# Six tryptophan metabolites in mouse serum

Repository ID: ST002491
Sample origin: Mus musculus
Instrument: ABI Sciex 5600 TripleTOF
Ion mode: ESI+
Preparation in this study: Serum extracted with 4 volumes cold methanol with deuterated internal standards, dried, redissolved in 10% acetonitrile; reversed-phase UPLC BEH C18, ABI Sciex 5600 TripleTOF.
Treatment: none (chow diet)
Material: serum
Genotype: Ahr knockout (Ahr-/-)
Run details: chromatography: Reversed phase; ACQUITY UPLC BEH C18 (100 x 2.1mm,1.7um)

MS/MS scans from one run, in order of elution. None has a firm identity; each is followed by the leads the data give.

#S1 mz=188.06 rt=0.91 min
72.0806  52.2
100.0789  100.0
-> Reads as inorganic or metal-containing ion. This scan alone may not settle the call. Confidence 0.78.

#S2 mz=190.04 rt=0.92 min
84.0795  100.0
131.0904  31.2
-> Reads as inorganic or metal-containing ion. This scan alone may not settle the call. Confidence 0.78.

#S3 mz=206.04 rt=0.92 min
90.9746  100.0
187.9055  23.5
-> Reads as inorganic or metal-containing ion. This scan alone may not settle the call. Confidence 0.78.
